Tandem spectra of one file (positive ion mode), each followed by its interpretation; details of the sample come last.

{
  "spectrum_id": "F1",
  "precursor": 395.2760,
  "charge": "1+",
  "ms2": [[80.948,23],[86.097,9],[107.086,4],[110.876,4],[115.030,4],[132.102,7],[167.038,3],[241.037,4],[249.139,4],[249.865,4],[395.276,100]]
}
By mass alone: 107.086 C8H11+, 86.097 C5H12N+. No formula scored well. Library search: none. tR 6.6 min.

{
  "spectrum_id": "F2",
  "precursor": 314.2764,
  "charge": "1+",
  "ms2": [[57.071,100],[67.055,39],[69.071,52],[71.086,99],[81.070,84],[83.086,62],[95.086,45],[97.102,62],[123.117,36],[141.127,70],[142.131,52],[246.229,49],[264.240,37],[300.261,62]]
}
By mass alone: 97.102 C7H13+, 95.086 C7H11+, 83.086 C6H11+, 81.070 C6H9+, 71.086 C5H11+, 69.071 C5H9+, 67.055 C5H7+, 57.071 C4H9+. No formula scored well. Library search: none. tR 6.7 min.

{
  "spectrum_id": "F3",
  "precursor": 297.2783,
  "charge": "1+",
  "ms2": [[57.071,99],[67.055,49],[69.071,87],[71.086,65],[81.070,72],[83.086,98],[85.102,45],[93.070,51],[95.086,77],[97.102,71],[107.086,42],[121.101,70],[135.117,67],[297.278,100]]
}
Tentatively the lipid FA 18:1 methyl ester (C19H36O2, [M+H]+). Estimated probability 0.65. tR 6.8 min.

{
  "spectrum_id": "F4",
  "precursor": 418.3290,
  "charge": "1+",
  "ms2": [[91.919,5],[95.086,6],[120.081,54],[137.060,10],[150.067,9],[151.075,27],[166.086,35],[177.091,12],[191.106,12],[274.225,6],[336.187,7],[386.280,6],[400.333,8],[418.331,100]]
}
By mass alone: 120.081 C8H10N+, 95.086 C7H11+. No formula scored well. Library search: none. tR 6.8 min.

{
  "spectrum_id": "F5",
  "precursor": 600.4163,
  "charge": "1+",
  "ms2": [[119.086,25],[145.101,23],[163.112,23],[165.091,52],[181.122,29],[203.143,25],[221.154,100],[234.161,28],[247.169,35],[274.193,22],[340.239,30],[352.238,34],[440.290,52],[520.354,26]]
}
By mass alone: 145.101 C11H13+, 119.086 C9H11+. No formula scored well. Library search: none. tR 6.9 min.

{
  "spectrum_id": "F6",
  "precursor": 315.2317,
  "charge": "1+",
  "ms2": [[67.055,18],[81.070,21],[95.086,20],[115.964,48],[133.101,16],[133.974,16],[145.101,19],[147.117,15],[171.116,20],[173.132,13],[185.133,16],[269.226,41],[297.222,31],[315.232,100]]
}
Precursor loses H2O to 297.222, CH2O2 to 269.226. Composition C21H31O2+; not identified further. Estimated probability 1.00. tR 6.9 min.

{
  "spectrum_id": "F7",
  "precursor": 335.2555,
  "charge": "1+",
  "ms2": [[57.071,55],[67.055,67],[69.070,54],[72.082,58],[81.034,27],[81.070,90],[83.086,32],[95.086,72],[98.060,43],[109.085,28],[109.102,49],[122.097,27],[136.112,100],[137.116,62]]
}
By mass alone: 109.102 C8H13+, 98.060 C5H8NO+, 95.086 C7H11+, 81.070 C6H9+, 72.082 C4H10N+, 69.070 C5H9+, 67.055 C5H7+, 57.071 C4H9+. No formula scored well. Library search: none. tR 6.9 min.

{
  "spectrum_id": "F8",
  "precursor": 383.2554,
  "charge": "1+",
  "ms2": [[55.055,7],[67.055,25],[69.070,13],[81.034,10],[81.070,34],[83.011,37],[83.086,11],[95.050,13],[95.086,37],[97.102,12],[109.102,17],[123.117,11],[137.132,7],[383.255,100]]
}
By mass alone: 109.102 C8H13+, 97.102 C7H13+, 95.086 C7H11+, 95.050 C6H7O+, 83.086 C6H11+, 81.070 C6H9+, 69.070 C5H9+, 67.055 C5H7+. Tentative formulas, best first: C23H36NaO3+ (88% of fragment height). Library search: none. tR 7.0 min.

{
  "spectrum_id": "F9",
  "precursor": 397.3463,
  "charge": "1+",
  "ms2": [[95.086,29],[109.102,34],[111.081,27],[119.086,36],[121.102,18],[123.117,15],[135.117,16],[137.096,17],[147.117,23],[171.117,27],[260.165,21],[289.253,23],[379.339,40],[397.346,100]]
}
Composition C28H45O+; not identified further. Likely class: Steroids and steroid derivatives. Estimated probability 1.00. tR 7.1 min.

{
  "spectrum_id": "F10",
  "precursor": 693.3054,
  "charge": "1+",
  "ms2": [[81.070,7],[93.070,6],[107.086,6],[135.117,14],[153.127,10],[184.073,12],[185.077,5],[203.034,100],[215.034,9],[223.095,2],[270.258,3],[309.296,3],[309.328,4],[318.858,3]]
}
Tentative composition C42H45O9+. Estimated probability 0.73. tR 7.2 min.
Possible structures for C42H44O9 [M+H]+ (probability): CC(C)=CCCC(C)=CCOc1c2c(cc3occc13)OC1(C=C2)OC(CCC(C)=CCOc2c3ccoc3cc3oc(=O)ccc23)C(C)(C)O1: 27%; C=C(C)C(CCC(C)=CCOc1c2ccoc2cc2oc(=O)ccc12)OC(C)(C)CCCC(C)=CCOc1c2ccoc2cc2oc(=O)ccc12 (in silico): 6%; CC(C)=CC(CC(C)=CCOc1c2ccoc2cc2oc(=O)ccc12)OC(C)(C)CCCC(C)=CCOc1c2ccoc2cc2oc(=O)ccc12 (in silico): 3%; other: 64%

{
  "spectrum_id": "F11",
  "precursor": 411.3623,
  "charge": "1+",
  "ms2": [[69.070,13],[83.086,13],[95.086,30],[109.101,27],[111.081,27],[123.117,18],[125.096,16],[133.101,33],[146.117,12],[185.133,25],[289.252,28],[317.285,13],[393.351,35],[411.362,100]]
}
By mass alone: 133.101 C10H13+, 125.096 C8H13O+, 123.117 C9H15+, 111.081 C7H11O+, 109.101 C8H13+, 95.086 C7H11+, 83.086 C6H11+, 69.070 C5H9+. No formula scored well. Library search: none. tR 7.3 min.

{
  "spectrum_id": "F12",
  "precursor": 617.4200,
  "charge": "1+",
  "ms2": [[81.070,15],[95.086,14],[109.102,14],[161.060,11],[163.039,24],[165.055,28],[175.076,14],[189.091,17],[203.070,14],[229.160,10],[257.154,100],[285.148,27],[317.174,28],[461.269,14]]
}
Tentative formulas, best first: C40H57O5+ (96% of fragment height). Top candidate: [M+H]+ of C40H56O5. If C40H57O5+: assigned ions: 317.174 C19H25O4+, 257.154 C17H21O2+, 165.055 C9H9O3+. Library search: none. tR 7.3 min.

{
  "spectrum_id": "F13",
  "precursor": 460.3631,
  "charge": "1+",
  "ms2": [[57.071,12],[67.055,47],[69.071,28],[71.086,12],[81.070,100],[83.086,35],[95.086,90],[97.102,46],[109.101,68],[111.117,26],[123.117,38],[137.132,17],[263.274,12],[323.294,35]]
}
Likely formula C25H46O6 ([M+NH4]+, ion C25H50NO6+). Estimated probability 0.89. tR 7.4 min.

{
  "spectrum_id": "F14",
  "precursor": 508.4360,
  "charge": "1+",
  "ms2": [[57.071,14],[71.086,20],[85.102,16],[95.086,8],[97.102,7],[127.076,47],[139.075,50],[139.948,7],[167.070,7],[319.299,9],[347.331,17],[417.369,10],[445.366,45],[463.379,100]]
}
Precursor loses C2H7N to 463.379. Tentative composition C31H58NO4+. Estimated probability 0.83. tR 7.4 min.

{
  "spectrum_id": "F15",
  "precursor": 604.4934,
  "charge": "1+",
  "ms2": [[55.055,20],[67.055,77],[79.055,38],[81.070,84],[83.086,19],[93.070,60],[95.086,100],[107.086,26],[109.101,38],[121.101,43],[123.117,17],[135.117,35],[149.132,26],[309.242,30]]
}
Fragment formulas: 95.086 C7H11+, 81.070 C6H9+. Likely formula C37H62O5 ([M+NH4]+, ion C37H66NO5+). Likely class: Glycerolipids. Estimated probability 0.98. tR 7.6 min.

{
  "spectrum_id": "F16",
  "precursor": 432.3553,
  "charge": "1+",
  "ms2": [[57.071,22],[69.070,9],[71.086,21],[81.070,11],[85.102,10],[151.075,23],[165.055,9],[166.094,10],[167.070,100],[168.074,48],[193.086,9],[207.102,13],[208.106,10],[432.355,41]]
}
By mass alone: 85.102 C6H13+, 81.070 C6H9+, 71.086 C5H11+, 69.070 C5H9+, 57.071 C4H9+. No formula scored well. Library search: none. tR 7.8 min.

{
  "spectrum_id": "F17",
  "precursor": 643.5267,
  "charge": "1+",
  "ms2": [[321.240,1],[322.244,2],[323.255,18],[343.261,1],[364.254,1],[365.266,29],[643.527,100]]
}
Peaks explained: 365.266 C20H38NaO4+, 323.255 C18H36NaO3+. Tentative composition C39H72NaO5+. Estimated probability 0.53. tR 7.9 min.

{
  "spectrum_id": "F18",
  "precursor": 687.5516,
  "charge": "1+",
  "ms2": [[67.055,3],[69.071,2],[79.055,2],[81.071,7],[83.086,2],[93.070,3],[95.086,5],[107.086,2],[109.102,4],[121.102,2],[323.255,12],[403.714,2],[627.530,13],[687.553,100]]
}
Precursor loses C2H4O2 to 627.530. Tentative formulas, best first: C38H75N2O8+ (86% of fragment height). If C38H75N2O8+: assigned ions: 627.530 C36H71N2O6+, 323.255 C15H35N2O5+, 81.071 C6H9+. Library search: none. tR 8.1 min.

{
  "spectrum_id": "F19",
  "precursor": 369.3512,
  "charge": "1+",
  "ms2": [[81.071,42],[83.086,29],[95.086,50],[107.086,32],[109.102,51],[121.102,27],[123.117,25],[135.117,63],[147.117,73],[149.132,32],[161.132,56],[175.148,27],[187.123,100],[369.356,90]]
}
Composition C27H45+; not identified further. Likely class: Steroids and steroid derivatives. Estimated probability 1.00. tR 8.1 min.

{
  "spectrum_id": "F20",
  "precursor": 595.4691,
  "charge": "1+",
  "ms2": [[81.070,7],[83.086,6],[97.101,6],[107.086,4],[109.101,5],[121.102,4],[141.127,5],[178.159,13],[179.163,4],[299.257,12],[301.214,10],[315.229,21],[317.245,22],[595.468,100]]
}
By mass alone: 121.102 C9H13+, 109.101 C8H13+, 107.086 C8H11+, 97.101 C7H13+, 83.086 C6H11+, 81.070 C6H9+. No formula scored well. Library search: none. tR 8.5 min.

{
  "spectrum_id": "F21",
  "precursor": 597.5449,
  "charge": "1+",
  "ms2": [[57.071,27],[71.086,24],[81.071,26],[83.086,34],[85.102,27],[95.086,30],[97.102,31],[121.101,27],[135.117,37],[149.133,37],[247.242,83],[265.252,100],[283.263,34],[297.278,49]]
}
Likely formula C37H72O5 ([M+H]+, ion C37H73O5+). Likely class: Fatty Acyls. Estimated probability 0.86. tR 8.6 min.
Possible structures for C37H72O5 [M+H]+ (probability): (18-methoxy-18-oxooctadecan-7-yl) 12-hydroxyoctadecanoate, CCCCCCC(O)CCCCCCCCCCC(=O)OC(CCCCCC)CCCCCCCCCCC(=O)OC: 26%; other: 74%

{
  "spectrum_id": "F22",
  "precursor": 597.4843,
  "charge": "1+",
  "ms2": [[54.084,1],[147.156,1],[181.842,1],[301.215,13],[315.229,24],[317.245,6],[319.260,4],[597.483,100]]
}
Tentative composition C37H66NaO4+. Estimated probability 0.55. tR 9.0 min.

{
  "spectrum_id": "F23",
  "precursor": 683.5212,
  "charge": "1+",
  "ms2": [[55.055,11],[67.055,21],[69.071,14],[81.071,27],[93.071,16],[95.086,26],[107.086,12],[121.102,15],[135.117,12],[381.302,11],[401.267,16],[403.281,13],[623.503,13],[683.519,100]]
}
Precursor loses C2H4O2 to 623.503. By mass alone: 135.117 C10H15+, 121.102 C9H13+, 107.086 C8H11+, 95.086 C7H11+, 93.071 C7H9+, 81.071 C6H9+. No formula scored well. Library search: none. tR 9.1 min.

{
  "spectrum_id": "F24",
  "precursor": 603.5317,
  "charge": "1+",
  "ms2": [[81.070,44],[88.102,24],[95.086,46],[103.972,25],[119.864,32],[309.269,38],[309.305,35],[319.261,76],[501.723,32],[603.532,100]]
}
Fragment formulas: 319.261 C19H36NaO2+, 95.086 C7H11+, 81.070 C6H9+. Tentative composition C37H72NaO4+. tR 9.2 min.

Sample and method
Organism: Homo sapiens
Acquired on: Q Exactive
Material: feces
Clinical group: rheumatoid arthritis
Method: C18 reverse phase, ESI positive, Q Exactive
Extract: methanol-water (1:1)
Treatment: anti-inflammatory diet
Time: visit T2
Title: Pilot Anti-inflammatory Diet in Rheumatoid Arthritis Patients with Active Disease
